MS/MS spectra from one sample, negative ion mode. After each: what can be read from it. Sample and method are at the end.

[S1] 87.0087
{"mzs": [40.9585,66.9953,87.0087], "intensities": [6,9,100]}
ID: The ion is C3H3O3-. This scan alone may not settle the call. The spectrum may be mixed. Observed at 653 s. Collision energy 77.

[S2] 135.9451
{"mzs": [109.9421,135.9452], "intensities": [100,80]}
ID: Likely inorganic or metal-containing ion. Estimated probability 0.80. Observed at 657 s. Collision energy 77.

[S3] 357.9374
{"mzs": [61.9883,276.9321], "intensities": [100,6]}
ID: Tentative formulas, best first: C7H6NO12P2-, score 0.27. Observed at 658 s. Collision energy 77.

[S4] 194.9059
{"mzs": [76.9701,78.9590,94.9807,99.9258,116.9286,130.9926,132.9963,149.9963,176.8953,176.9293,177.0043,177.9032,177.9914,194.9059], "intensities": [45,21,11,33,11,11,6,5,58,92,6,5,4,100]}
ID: Likely inorganic or metal-containing ion. Estimated probability 0.80. The spectrum may be mixed. Observed at 656 s. Collision energy 77.

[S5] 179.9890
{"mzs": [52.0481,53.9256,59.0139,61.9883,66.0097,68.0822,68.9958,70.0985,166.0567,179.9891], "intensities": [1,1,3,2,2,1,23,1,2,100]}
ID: Tentatively N-(1,1,1,3,3,3-hexafluoropropan-2-ylidene)hydroxylamine, ON=C(C(F)(F)F)C(F)(F)F (C3HF6NO, [M-H]-). This scan alone may not settle the call. Estimated probability 0.68. Observed at 656 s. Collision energy 77.
Assigned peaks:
  179.9891 = precursor
  68.9958 = CF3-
Ranked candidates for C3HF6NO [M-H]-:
  68% N-(1,1,1,3,3,3-hexafluoropropan-2-ylidene)hydroxylamine, ON=C(C(F)(F)F)C(F)(F)F
  32% not listed

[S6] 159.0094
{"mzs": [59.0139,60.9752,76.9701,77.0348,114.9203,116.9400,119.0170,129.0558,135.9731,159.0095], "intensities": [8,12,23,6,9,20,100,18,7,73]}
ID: No annotation. Observed at 659 s. Collision energy 77.

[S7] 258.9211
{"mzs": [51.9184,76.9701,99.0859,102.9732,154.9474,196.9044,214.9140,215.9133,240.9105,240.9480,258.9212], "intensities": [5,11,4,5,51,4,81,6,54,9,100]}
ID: Likely inorganic or metal-containing ion. Estimated probability 0.80. Observed at 657 s. Collision energy 77.

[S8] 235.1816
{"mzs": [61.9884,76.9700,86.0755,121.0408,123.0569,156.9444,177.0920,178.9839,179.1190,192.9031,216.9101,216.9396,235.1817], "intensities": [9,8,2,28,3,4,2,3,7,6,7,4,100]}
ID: Precursor loses C4H8 to 179.1190. Small ions: 123.0569 C6H7N2O-. Observed at 655 s. Collision energy 77.

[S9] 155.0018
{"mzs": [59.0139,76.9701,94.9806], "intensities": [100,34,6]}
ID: Ion formula probably C3H7O5S-. The call may need more than this one scan. Estimated probability 0.84. Observed at 658 s. Collision energy 77.
Assigned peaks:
  94.9806 = CH3O3S- loss of C2H4O2
  76.9701 = CHO2S- loss of C2H6O3
  59.0139 = C2H3O2- loss of CH4O3S
Ranked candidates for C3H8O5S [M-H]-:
  45% LLQ, O=S(=O)(O)CC(O)CO
  3% 2,2-dihydroxypropane-1-sulfonic acid, CC(O)(O)CS(=O)(=O)O
  52% not listed

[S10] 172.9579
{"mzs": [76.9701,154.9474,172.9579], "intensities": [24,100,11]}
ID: Likely inorganic or metal-containing ion. Estimated probability 0.80. Observed at 657 s. Collision energy 77.

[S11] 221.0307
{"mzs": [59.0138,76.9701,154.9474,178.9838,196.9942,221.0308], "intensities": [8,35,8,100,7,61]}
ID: Likely inorganic or metal-containing ion. Estimated probability 0.80. Observed at 655 s. Collision energy 77.

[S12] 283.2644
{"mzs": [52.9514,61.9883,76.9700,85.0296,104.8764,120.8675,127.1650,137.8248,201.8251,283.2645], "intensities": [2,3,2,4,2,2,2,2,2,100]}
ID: Ion formula probably C18H35O2-. Observed at 657 s. Collision energy 77.

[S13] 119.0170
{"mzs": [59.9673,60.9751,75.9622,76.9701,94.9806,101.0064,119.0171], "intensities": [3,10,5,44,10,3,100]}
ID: Ion formula probably C4H7O2S-. Likely class: Sulfonyls. Estimated probability 0.51. Observed at 657 s. Collision energy 77.
Assigned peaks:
  119.0171 = precursor
  101.0064 = C4H5OS- loss of H2O
  76.9701 = CHO2S- loss of C3H6
  60.9751 = CHOS- loss of C3H6O

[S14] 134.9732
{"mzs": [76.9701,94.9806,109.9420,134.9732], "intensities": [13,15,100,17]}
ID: Likely inorganic or metal-containing ion. Estimated probability 0.80. Observed at 653 s. Collision energy 77.

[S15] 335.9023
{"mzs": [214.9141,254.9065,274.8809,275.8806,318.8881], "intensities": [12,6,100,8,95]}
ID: Likely inorganic or metal-containing ion. Estimated probability 0.80. Observed at 653 s. Collision energy 77.

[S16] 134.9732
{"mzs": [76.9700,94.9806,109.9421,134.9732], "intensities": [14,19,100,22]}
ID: Likely inorganic or metal-containing ion. Estimated probability 0.80. Observed at 658 s. Collision energy 77.

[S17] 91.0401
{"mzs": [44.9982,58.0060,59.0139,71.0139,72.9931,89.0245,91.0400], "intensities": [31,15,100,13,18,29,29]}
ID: Tentatively Glycerol, OCC(O)CO (C3H8O3, [M-H]-). Likely class: Organooxygen compounds. Estimated probability 0.67. Observed at 654 s. Collision energy 77.
Assigned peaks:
  91.0400 = precursor
  59.0139 = C2H3O2- loss of CH4O
  44.9982 = CHO2- loss of C2H6O
Ranked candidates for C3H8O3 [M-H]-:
  67% Glycerol, OCC(O)CO
  33% not listed

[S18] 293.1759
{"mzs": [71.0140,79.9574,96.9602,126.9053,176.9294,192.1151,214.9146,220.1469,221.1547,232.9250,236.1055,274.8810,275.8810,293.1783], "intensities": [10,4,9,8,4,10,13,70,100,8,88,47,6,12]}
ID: Tentative formulas, best first: C17H25O4-, score 0.88. Under C17H25O4-: fragment formulas: 221.1547 C14H21O2-, 71.0140 C3H3O2-. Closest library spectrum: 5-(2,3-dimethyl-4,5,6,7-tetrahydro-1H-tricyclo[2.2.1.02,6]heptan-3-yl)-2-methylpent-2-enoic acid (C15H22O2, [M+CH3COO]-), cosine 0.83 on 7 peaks; too weak to name it. Observed at 654 s. Collision energy 77.

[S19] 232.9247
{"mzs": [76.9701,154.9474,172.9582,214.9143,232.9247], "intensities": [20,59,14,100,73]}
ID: Likely inorganic or metal-containing ion. Estimated probability 0.80. The spectrum may be mixed. Observed at 656 s. Collision energy 77.

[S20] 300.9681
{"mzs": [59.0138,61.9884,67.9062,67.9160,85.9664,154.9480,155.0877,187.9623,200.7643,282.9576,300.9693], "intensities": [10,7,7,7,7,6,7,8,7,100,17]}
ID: Likely inorganic or metal-containing ion. This scan alone may not settle the call. Estimated probability 0.78. Observed at 657 s. Collision energy 77.

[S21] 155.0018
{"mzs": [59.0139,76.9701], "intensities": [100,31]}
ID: Ion formula probably C3H7O5S-. The call may need more than this one scan. Estimated probability 0.84. Observed at 653 s. Collision energy 77.
Assigned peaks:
  76.9701 = CHO2S- loss of C2H6O3
  59.0139 = C2H3O2- loss of CH4O3S
Ranked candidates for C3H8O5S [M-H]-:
  45% LLQ, O=S(=O)(O)CC(O)CO
  3% 2,2-dihydroxypropane-1-sulfonic acid, CC(O)(O)CS(=O)(=O)O
  52% not listed

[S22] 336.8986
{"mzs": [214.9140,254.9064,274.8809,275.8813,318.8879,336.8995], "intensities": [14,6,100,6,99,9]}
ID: Likely inorganic or metal-containing ion. Estimated probability 0.80. Observed at 658 s. Collision energy 77.

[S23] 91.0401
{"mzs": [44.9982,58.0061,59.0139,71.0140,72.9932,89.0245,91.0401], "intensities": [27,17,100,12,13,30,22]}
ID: Tentatively Glycerol, OCC(O)CO (C3H8O3, [M-H]-). Likely class: Organooxygen compounds. Estimated probability 0.67. Observed at 659 s. Collision energy 77.
Assigned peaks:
  91.0401 = precursor
  59.0139 = C2H3O2- loss of CH4O
  44.9982 = CHO2- loss of C2H6O
Ranked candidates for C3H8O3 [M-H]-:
  67% Glycerol, OCC(O)CO
  33% not listed

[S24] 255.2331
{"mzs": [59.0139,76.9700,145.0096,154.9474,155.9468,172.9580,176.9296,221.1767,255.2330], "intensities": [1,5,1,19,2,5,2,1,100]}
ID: The ion is C16H31O2-. Observed at 654 s. Collision energy 77.

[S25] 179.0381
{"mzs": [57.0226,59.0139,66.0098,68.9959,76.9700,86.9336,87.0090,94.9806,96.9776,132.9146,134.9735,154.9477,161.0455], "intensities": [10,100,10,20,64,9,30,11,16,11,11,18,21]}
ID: Tentative formulas, best first: C6H11O4S-, score 0.74. If right, neutral C6H12O4S, [M-H]-. Under C6H11O4S-: fragment formulas: 94.9806 CH3O3S-, 87.0090 C3H3O3-, 76.9700 CHO2S-, 59.0139 C2H3O2-. Observed at 655 s. Collision energy 77.

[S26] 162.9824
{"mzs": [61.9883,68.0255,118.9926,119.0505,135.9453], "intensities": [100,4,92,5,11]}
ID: Ion formula probably C3F5O2-. Much of the strong signal is not assigned to this ion. Observed at 657 s. Collision energy 77.

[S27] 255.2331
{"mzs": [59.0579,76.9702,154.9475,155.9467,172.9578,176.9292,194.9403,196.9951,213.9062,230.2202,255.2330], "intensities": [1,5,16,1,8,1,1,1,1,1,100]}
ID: The ion is C16H31O2-. Observed at 659 s. Collision energy 77.

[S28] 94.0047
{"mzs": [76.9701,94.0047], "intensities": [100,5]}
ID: Likely inorganic or metal-containing ion. Estimated probability 0.80. Observed at 658 s. Collision energy 77.

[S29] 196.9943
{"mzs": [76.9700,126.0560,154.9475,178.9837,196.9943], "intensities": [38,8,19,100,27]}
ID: Likely inorganic or metal-containing ion. Estimated probability 0.80. Observed at 655 s. Collision energy 77.

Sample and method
Species: Mus musculus
MS platform: Thermo orbitrap exploris 240
Run details: genotype: MBC knockout; treatment: 13C-labelled BCAA (Leu, Ile, Val) tracer; time: 2 h; material: differentiated brown adipocytes; chromatography: HILIC; ACQUITY UPLC BEH Amide (100 × 2.1mm, 1.7um); Cell
Dataset: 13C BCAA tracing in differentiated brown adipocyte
